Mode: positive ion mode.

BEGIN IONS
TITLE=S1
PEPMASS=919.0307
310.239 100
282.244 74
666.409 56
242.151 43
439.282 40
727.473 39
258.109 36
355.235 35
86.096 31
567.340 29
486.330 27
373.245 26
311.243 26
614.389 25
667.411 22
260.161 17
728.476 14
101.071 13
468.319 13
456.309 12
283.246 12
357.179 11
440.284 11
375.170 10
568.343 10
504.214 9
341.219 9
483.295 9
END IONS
Fragments with one fitting formula: 101.071 C4H9N2O+, 86.096 C5H12N+. No formula scored well. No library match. Retention time: 1269 s.

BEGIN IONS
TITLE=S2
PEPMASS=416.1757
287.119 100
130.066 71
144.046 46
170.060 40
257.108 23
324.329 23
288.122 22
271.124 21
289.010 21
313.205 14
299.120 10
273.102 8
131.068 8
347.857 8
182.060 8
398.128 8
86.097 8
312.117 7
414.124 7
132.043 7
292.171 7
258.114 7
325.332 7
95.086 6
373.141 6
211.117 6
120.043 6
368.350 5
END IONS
Fragments with one fitting formula: 130.066 C9H8N+, 95.086 C7H11+, 86.097 C5H12N+. No formula scored well. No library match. Retention time: 1261 s.

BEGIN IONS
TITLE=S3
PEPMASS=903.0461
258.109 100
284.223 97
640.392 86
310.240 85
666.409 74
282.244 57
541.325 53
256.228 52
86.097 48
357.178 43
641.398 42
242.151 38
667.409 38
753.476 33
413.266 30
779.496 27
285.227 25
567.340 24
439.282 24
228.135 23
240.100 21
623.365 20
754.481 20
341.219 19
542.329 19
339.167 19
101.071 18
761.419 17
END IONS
Fragments with one fitting formula: 101.071 C4H9N2O+, 86.097 C5H12N+. No formula scored well. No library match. Retention time: 1271 s.

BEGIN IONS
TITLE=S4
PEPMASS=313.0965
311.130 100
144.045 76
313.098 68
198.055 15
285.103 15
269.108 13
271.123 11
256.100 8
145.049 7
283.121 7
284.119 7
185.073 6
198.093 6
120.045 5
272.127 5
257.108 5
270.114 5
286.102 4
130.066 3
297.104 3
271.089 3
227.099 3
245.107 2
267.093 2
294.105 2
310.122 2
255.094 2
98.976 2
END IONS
Precursor loses CO to 285.103, CO2 to 269.108. No formula scored well. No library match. Retention time: 1233 s.

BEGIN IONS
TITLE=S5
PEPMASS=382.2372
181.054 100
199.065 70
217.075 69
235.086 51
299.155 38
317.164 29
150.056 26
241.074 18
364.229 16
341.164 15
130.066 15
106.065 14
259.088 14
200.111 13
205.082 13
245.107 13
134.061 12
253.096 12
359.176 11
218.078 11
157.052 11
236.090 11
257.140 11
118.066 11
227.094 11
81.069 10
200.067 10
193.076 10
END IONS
Precursor loses H2O to 364.229. Composition C24H32NO3+; not identified further. This ion alone may not settle the call. Much of the strong signal is not assigned to this ion. Retention time: 1278 s.

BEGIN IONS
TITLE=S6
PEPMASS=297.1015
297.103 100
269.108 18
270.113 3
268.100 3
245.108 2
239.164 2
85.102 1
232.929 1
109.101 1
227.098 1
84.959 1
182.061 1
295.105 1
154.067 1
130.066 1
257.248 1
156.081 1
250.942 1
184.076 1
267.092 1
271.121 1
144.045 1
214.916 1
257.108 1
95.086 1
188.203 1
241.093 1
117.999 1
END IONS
Precursor loses CO to 269.108. Peaks explained: 269.108 C19H13N2+, 267.092 C19H11N2+, 182.061 C12H8NO+, 144.045 C9H6NO+. Best ion formula, uncertain: C20H13N2O+. Retention time: 1249 s.

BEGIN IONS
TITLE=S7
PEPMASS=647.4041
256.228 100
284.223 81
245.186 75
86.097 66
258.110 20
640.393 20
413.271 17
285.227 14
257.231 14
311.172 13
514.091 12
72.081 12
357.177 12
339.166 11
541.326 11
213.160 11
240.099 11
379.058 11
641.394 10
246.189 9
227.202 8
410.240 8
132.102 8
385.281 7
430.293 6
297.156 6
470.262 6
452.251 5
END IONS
Fragments with one fitting formula: 132.102 C6H14NO2+, 86.097 C5H12N+, 72.081 C4H10N+. No formula scored well. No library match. Retention time: 1247 s.

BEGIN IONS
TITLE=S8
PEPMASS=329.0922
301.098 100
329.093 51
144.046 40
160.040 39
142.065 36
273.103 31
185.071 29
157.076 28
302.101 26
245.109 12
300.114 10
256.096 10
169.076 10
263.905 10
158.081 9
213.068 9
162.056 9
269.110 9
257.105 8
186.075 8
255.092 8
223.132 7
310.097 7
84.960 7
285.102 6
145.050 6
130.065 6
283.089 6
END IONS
Precursor loses CO to 301.098. Fragments with one fitting formula: 142.065 C10H8N+, 130.065 C9H8N+. Candidate ion formulas, none certain: C15H18N2NaO3S+ (score 0.12, explains 67%). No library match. Retention time: 1257 s.

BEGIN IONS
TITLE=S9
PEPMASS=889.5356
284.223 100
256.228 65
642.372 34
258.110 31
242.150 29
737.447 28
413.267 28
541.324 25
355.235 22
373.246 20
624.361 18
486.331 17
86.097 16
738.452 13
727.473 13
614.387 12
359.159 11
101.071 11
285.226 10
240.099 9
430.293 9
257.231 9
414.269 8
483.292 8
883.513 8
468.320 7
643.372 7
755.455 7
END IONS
Fragments with one fitting formula: 101.071 C4H9N2O+, 86.097 C5H12N+. No formula scored well. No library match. Retention time: 1266 s.

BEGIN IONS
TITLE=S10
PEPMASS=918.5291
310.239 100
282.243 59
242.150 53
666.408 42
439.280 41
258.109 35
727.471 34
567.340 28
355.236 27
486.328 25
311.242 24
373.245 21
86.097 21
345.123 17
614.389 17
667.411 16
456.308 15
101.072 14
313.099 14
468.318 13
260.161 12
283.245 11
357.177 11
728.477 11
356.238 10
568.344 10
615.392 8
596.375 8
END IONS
Fragments with one fitting formula: 101.072 C4H9N2O+, 86.097 C5H12N+. No formula scored well. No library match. Retention time: 1231 s.

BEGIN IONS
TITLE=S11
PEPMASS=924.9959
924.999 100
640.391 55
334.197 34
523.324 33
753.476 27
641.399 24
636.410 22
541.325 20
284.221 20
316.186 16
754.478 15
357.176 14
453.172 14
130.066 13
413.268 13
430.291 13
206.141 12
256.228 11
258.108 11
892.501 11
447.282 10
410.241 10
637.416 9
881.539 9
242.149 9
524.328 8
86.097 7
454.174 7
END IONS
Fragments with one fitting formula: 130.066 C9H8N+, 86.097 C5H12N+. No formula scored well. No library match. Retention time: 1295 s.

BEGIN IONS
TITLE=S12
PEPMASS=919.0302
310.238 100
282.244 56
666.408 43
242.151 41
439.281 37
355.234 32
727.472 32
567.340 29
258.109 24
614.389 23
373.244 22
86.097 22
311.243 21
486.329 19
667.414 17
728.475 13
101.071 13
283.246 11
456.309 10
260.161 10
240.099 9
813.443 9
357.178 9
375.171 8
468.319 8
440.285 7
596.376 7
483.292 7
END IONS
Fragments with one fitting formula: 101.071 C4H9N2O+, 86.097 C5H12N+. No formula scored well. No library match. Retention time: 1227 s.

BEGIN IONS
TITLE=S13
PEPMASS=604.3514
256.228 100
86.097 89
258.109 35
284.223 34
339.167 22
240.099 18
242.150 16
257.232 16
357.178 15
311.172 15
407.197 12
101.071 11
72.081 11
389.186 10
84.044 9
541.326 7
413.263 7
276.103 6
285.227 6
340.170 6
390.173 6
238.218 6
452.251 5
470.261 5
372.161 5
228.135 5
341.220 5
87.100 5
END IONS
Fragments with one fitting formula: 101.071 C4H9N2O+, 86.097 C5H12N+, 84.044 C4H6NO+, 72.081 C4H10N+. No formula scored well. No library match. Retention time: 1302 s.

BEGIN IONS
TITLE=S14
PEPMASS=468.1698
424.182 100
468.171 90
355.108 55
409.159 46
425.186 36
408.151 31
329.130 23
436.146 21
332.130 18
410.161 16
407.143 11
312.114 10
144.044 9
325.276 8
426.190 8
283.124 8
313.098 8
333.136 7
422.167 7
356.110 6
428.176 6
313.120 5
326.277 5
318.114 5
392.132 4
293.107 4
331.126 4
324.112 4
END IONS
Likely iron adduct ion: FeC18H38NO7S+. Retention time: 1239 s.

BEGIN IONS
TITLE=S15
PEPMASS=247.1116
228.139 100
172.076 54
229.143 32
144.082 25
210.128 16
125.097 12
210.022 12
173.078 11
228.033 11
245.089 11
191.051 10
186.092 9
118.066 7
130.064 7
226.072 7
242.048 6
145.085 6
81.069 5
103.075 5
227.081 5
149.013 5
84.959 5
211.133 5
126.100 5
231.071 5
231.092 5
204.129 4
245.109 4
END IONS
Fragments with one fitting formula: 125.097 C8H13O+, 103.075 C5H11O2+, 81.069 C6H9+. No formula scored well. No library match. Retention time: 1286 s.

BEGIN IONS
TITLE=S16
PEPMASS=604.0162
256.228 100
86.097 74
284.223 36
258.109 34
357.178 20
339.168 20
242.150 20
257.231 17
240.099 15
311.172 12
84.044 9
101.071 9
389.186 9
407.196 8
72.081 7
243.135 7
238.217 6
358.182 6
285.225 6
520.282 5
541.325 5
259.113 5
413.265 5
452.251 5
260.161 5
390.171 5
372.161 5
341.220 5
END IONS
Fragments with one fitting formula: 101.071 C4H9N2O+, 86.097 C5H12N+, 84.044 C4H6NO+, 72.081 C4H10N+. No formula scored well. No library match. Retention time: 1300 s.

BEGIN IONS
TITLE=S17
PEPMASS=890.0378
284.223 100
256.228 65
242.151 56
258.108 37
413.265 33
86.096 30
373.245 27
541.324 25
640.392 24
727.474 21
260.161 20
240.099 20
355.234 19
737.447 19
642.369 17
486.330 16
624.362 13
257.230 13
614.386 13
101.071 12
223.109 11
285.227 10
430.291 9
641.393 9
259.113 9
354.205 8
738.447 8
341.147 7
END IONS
Fragments with one fitting formula: 101.071 C4H9N2O+, 86.096 C5H12N+. No formula scored well. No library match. Retention time: 1260 s.

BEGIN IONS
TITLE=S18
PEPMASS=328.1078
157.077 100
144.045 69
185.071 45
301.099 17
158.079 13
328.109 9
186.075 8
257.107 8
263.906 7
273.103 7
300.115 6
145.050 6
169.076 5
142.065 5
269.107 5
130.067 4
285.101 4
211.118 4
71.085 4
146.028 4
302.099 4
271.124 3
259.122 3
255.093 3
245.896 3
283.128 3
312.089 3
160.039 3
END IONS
Likely calcium adduct ion: CaC16H20N2O3+. Retention time: 1261 s.

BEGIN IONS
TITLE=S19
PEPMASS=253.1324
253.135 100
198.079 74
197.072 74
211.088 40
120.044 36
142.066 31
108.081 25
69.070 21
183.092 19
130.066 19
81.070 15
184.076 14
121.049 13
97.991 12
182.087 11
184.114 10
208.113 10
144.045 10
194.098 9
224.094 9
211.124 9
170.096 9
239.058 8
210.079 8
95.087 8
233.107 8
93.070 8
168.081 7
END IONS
Likely calcium adduct ion: CaC10H21N4O+. Retention time: 1269 s.

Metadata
Sample origin: Pseudomonas putida
MS platform: maXis
Preparation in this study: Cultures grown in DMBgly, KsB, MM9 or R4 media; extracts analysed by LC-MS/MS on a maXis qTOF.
This injection: strain: BW11M1; medium: DMBgly
Dataset: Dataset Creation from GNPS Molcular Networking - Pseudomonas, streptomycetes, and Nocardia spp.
